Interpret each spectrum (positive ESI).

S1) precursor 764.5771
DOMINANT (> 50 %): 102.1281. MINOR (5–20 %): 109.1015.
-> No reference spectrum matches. Formula: undetermined. Fragments with one fitting formula: 109.1015 C8H13+, 102.1281 C6H16N+. RT = 1716 s

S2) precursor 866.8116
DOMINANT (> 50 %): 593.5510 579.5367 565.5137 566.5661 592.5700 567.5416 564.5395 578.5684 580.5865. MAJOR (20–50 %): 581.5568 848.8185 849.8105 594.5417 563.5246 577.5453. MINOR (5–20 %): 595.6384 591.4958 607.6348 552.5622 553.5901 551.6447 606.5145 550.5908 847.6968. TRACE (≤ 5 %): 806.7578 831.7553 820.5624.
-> Best ion formula, uncertain: C54H106NO6+. What was isolated is the M+2 isotope of that ion. RT = 1712 s

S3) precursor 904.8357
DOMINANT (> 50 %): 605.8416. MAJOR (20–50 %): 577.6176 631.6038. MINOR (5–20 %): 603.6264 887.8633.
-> Best ion formula, uncertain: C57H110NO6+. This scan alone may not settle the call. Some main peaks are unassigned, so the spectrum may be mixed. RT = 1713 s

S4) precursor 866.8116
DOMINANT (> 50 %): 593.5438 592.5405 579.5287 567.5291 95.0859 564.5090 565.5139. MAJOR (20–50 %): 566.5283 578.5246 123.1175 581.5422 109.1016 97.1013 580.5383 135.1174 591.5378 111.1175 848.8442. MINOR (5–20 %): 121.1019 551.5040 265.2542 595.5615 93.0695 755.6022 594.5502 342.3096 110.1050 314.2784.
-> Best ion formula, uncertain: C54H106NO6+. What was isolated is the M+2 isotope of that ion. RT = 1712 s

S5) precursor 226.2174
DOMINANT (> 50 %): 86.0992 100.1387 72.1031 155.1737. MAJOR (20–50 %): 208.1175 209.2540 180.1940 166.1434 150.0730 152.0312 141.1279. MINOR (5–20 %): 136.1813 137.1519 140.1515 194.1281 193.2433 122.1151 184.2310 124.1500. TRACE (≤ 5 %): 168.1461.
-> Best ion formula, uncertain: C14H28NO+. This scan alone may not settle the call. Some main peaks are unassigned, so the spectrum may be mixed. RT = 1711 s

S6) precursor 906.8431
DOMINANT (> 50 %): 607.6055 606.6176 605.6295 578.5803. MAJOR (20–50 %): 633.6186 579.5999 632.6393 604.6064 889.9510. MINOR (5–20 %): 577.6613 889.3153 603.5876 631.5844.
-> Composition C57H110NO6+; not identified further. What was isolated is the M+2 isotope of that ion. RT = 1715 s

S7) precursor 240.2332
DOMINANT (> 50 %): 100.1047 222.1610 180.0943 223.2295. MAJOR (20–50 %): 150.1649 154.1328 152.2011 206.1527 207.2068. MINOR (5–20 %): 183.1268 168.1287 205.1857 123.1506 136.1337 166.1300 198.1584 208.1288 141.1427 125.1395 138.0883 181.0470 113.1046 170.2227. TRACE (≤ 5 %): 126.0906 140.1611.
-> Best ion formula, uncertain: C15H30NO+. This scan alone may not settle the call. Some main peaks are unassigned, so the spectrum may be mixed. RT = 1710 s

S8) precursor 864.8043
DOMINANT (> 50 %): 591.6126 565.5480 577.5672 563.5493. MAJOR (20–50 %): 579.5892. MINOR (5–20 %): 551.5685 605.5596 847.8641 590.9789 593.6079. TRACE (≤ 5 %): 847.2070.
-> Composition C54H106NO6+; not identified further. This scan alone may not settle the call. RT = 1707 s

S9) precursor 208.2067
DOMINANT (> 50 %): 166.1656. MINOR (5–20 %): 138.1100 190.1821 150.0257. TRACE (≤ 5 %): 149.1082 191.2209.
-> Best ion formula, uncertain: C14H26N+. Some main peaks are unassigned, so the spectrum may be mixed. RT = 1717 s

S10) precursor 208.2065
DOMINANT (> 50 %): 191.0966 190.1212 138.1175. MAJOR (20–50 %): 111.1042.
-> Best ion formula, uncertain: C14H26N+. Some main peaks are unassigned, so the spectrum may be mixed. RT = 1707 s

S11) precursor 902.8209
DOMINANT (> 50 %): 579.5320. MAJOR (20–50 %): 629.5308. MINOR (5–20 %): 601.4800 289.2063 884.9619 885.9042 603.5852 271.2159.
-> Best ion formula, uncertain: C57H108NO6+. RT = 1714 s

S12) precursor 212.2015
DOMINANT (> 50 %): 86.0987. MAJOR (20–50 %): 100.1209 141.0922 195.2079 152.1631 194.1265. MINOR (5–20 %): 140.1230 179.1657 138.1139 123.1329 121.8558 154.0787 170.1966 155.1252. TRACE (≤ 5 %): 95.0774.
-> Best ion formula, uncertain: C13H26NO+. Some main peaks are unassigned, so the spectrum may be mixed. RT = 1708 s

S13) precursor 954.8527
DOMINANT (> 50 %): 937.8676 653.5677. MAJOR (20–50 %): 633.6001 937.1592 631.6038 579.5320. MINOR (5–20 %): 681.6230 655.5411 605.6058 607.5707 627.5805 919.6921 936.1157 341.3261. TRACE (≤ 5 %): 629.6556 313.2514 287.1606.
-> Best ion formula, uncertain: C61H112NO6+. RT = 1709 s

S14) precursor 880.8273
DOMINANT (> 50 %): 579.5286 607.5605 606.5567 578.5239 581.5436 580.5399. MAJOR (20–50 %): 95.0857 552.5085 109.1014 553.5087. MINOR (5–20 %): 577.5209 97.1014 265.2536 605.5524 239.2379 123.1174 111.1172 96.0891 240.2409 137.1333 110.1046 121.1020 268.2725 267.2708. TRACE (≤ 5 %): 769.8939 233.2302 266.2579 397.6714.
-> Best ion formula, uncertain: C55H108NO6+. What was isolated is the M+2 isotope of that ion. RT = 1717 s

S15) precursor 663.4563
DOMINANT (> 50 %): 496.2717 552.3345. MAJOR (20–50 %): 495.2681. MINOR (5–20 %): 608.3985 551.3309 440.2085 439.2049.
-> [M+H]+ of C42H63O4P, probably Tris(2,4-di-tert-butylphenyl)phosphate, CC(C)(C)c1ccc(OP(=O)(Oc2ccc(C(C)(C)C)cc2C(C)(C)C)Oc2ccc(C(C)(C)C)cc2C(C)(C)C)c(C(C)(C)C)c1. RT = 1711 s

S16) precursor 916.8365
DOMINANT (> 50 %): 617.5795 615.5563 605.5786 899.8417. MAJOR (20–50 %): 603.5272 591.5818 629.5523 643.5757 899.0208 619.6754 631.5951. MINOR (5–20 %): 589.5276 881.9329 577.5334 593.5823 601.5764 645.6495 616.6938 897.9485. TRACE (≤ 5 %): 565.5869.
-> Composition C58H110NO6+; not identified further. Estimated probability 0.96. RT = 1711 s.
Peak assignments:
631.5951 = C41H77NO3+•
629.5523 = C41H73O4+
619.6754 = C43H87O+
615.5563 = C37H75O6+
603.5272 = C38H69NO4+•
601.5764 = C37H77O5+

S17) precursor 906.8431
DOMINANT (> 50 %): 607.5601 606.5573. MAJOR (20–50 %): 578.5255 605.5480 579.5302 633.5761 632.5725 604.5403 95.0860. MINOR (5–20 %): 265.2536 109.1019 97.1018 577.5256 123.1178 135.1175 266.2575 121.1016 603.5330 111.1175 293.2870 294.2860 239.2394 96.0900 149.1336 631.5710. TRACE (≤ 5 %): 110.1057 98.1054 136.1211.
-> Composition C57H110NO6+; not identified further. What was isolated is the M+2 isotope of that ion. RT = 1714 s

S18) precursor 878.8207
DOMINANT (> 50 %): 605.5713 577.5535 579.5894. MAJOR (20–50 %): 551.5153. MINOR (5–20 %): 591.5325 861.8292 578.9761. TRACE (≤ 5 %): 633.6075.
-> Best ion formula, uncertain: C55H108NO6+. This scan alone may not settle the call. RT = 1715 s

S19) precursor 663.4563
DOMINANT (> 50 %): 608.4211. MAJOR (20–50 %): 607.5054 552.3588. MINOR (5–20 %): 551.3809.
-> Composition C42H64O4P+; not identified further. This scan alone may not settle the call. RT = 1712 s

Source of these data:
Sample origin: Homo sapiens
Instrument: LTQ Orbitrap Velos
Preparation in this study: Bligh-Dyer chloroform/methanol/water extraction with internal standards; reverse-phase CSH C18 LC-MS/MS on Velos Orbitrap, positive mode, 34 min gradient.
Material: cells
Time: 24 h
Strain: HEK293T-ACE2
Treatment: SARS-CoV-2 infection (USA-WA1/2020)
Dataset: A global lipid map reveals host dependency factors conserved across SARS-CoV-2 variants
